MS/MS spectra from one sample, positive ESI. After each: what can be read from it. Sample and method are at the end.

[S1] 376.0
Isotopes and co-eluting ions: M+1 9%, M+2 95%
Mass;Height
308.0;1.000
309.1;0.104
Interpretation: Likely inorganic or metal-containing ion. A better scan would help confirm this. Eluted at 6.7 min. Energy setting: 35.

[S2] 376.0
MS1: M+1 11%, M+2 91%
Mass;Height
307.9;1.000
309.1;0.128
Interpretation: Likely inorganic or metal-containing ion. A better scan would help confirm this. Eluted at 6.7 min. Energy setting: 35.

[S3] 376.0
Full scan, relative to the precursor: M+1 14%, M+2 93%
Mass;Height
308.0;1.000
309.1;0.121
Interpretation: Likely inorganic or metal-containing ion. A better scan would help confirm this. Eluted at 8.3 min. Energy setting: 35.

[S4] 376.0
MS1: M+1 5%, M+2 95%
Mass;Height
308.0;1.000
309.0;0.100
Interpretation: Likely inorganic or metal-containing ion. A better scan would help confirm this. Eluted at 8.3 min. Energy setting: 35.

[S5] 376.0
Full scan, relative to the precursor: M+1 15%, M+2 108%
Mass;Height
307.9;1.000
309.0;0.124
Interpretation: Likely inorganic or metal-containing ion. A better scan would help confirm this. Eluted at 8.3 min. Energy setting: 35.

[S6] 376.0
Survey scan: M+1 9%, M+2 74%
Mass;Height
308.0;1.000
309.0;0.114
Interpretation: Likely inorganic or metal-containing ion. A better scan would help confirm this. Eluted at 8.4 min. Energy setting: 35.

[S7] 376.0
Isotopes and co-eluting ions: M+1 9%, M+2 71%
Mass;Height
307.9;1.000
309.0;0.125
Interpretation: Likely inorganic or metal-containing ion. A better scan would help confirm this. Eluted at 8.4 min. Energy setting: 35.

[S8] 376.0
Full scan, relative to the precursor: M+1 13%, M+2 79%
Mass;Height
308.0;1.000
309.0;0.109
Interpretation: Likely inorganic or metal-containing ion. A better scan would help confirm this. Eluted at 8.4 min. Energy setting: 35.

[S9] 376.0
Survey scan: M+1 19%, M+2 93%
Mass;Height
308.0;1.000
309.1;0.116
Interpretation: Likely inorganic or metal-containing ion. A better scan would help confirm this. Eluted at 8.4 min. Energy setting: 35.

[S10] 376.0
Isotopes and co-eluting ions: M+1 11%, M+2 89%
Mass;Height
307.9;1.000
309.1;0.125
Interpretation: Likely inorganic or metal-containing ion. A better scan would help confirm this. Eluted at 8.4 min. Energy setting: 35.

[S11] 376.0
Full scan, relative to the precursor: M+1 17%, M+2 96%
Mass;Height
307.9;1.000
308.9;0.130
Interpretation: Tentative composition C15H17Cl3N3O2+. Eluted at 8.4 min. Energy setting: 35.

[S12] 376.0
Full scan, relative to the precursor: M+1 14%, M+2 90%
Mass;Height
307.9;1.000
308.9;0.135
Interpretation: Likely inorganic or metal-containing ion. Eluted at 8.5 min. Energy setting: 35.

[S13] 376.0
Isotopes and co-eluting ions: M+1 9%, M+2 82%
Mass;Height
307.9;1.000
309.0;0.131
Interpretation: Likely inorganic or metal-containing ion. A better scan would help confirm this. Eluted at 8.5 min. Energy setting: 35.

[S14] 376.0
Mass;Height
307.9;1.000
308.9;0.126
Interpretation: Likely inorganic or metal-containing ion. A better scan would help confirm this. Eluted at 8.5 min. Energy setting: 35.

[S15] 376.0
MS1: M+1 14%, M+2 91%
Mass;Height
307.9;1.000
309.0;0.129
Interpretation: Likely inorganic or metal-containing ion. A better scan would help confirm this. Eluted at 8.5 min. Energy setting: 35.

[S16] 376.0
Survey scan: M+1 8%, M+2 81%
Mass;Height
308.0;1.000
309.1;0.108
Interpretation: Likely inorganic or metal-containing ion. A better scan would help confirm this. Eluted at 8.5 min. Energy setting: 35.

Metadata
Listed for the study as a whole: Arabidopsis thaliana, blank sample
MS platform: LTQ-FT (Thermo Fisher Scientific)
Sample metadata: organism: Arabidopsis thaliana; ecotype: Col-0; tissue: leaf; genotype: wild-type
Data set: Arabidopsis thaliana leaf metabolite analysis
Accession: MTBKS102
